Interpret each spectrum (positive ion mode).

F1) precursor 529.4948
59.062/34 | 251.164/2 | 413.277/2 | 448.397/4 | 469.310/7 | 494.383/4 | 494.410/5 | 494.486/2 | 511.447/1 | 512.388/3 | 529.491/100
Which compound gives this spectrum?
Composition C31H65N2O4+; not identified further. Another ion of the same compound would help confirm this. RT = 5.6 min

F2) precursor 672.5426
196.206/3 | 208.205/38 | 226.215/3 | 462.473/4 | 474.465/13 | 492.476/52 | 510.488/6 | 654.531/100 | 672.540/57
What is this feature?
Likely the lipid HexCer 32:1;O2 (C38H73NO8, [M+H]+). Confidence 0.83. RT = 5.6 min.
Annotated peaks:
m/z 672.540 precursor
m/z 654.531 C38H72NO7+
m/z 510.488 C32H64NO3+
m/z 492.476 C32H62NO2+
m/z 474.465 C32H60NO+
m/z 208.205 C14H26N+

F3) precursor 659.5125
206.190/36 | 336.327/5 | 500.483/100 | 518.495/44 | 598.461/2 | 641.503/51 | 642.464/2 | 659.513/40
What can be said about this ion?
Tentatively the lipid PE-Cer 34:2;O2 (C36H71N2O6P, [M+H]+). Confidence 0.69. RT = 5.8 min.
Annotated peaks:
m/z 659.513 precursor
m/z 641.503 C36H70N2O5P+
m/z 518.495 C34H64NO2+
m/z 500.483 C34H62NO+
m/z 336.327 C22H42NO+
m/z 206.190 C14H24N+

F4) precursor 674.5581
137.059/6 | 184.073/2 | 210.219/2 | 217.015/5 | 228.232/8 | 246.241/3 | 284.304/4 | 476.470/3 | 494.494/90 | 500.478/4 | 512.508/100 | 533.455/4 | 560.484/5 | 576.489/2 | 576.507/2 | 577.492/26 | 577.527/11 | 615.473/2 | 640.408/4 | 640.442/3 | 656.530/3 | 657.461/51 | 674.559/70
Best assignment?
Composition C38H76NO8+; not identified further. RT = 5.8 min

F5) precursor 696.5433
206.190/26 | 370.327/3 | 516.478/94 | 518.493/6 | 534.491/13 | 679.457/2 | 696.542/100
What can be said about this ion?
Tentatively the lipid HexCer 32:0;O2 (C38H75NO8, [M+Na]+). Another ion of the same compound would help confirm this. Confidence 0.64. RT = 5.8 min.
Annotated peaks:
m/z 696.542 precursor
m/z 534.491 C34H64NO3+
m/z 516.478 C32H63NNaO2+
m/z 206.190 C14H24N+

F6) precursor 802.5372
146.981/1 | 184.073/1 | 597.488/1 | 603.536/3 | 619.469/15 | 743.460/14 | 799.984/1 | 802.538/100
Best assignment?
Likely the lipid PC 36:5 (C44H78NO8P, [M+Na]+). Confidence 0.85. RT = 5.8 min.
Annotated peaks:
m/z 802.538 precursor
m/z 743.460 C41H69NaO8P+
m/z 146.981 C2H5NaO4P+

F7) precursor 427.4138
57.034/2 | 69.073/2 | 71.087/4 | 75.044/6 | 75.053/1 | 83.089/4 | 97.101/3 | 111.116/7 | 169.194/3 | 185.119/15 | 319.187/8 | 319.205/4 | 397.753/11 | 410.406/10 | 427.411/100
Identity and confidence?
Small ions: 169.194 C12H25+, 111.116 C8H15+, 97.101 C7H13+, 75.044 C3H7O2+, 57.034 C3H5O+. RT = 5.9 min

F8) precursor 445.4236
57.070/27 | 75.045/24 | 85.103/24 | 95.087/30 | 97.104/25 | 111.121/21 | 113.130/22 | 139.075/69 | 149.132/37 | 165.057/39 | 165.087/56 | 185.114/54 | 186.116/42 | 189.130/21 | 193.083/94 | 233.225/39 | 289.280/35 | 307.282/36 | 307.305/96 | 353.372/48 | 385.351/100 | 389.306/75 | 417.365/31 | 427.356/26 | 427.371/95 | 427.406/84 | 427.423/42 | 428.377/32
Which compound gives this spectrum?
Tentative composition C27H57O4+. Another ion of the same compound would help confirm this. RT = 5.9 min

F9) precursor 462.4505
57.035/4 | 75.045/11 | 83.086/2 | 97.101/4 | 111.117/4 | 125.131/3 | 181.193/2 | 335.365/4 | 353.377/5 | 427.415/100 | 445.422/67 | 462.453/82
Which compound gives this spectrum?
Likely formula C27H56O4 ([M+NH4]+, ion C27H60NO4+). Confidence 0.74. RT = 5.9 min.
Structure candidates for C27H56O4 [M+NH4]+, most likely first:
CCCCCCCCCCCCCCCCCCCCCCC(O)COCC(O)CO (in silico) (0.18)
something else (0.82)
Annotated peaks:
m/z 462.453 precursor
m/z 445.422 C27H57O4+
m/z 427.415 C27H55O3+
m/z 353.377 C24H49O+
m/z 335.365 C24H47+
m/z 75.045 C3H7O2+

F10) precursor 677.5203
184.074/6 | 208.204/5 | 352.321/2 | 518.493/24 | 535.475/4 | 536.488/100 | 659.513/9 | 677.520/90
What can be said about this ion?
Tentatively the lipid PE-Cer 34:1;O3 (C36H73N2O7P, [M+H]+). Confidence 0.67. RT = 5.9 min.
Annotated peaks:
m/z 677.520 precursor
m/z 659.513 C36H72N2O6P+
m/z 518.493 C34H64NO2+
m/z 208.204 C14H26N+

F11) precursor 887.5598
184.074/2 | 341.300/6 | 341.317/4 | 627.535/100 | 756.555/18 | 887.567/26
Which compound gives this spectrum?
Tentatively the lipid PI 38:4 (C47H83O13P, [M+H]+). Confidence 0.59. RT = 5.9 min.
Annotated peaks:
m/z 887.567 precursor
m/z 627.535 C41H71O4+

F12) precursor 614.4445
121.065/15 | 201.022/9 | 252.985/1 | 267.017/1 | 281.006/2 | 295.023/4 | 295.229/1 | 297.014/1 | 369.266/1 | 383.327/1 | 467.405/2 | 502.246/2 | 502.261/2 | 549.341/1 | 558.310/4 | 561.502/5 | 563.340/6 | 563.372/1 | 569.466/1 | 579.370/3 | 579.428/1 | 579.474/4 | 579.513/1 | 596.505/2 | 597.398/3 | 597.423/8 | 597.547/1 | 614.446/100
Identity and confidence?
Tentative composition C34H64NO6S+. RT = 5.9 min

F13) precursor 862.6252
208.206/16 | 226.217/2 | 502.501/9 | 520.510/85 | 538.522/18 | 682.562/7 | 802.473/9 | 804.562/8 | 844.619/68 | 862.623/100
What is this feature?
Tentatively the lipid Hex2Cer 34:1;O2 (C46H87NO13, [M+H]+). Confidence 0.64. RT = 6.0 min.
Annotated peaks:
m/z 862.623 precursor
m/z 844.619 C46H86NO12+
m/z 682.562 C40H76NO7+
m/z 538.522 C34H68NO3+
m/z 520.510 C34H66NO2+
m/z 502.501 C34H64NO+
m/z 208.206 C14H26N+

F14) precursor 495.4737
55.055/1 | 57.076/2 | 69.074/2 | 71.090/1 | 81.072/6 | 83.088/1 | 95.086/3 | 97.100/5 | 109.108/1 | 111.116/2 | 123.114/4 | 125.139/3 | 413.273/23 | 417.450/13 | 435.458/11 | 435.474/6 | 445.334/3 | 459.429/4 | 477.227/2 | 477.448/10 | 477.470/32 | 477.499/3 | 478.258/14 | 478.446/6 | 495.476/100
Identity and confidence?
Precursor loses NH3 to 478.446. Small ions: 111.116 C8H15+, 97.100 C7H13+, 95.086 C7H11+. RT = 6.0 min

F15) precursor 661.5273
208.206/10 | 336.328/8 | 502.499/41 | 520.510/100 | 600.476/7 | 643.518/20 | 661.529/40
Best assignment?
Tentatively the lipid PE-Cer 34:1;O2 (C36H73N2O6P, [M+H]+). Confidence 0.56. RT = 6.0 min.
Annotated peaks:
m/z 661.529 precursor
m/z 643.518 C36H72N2O5P+
m/z 600.476 C34H67NO5P+
m/z 520.510 C34H66NO2+
m/z 502.499 C34H64NO+
m/z 336.328 C22H42NO+
m/z 208.206 C14H26N+

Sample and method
Species: Aedes albopictus
Time: 11 days post-oviposition
Treatment: long day photoperiod (16h light:8h dark), non-diapause
Material: eggs
Method: QTOF positive mode
Dataset: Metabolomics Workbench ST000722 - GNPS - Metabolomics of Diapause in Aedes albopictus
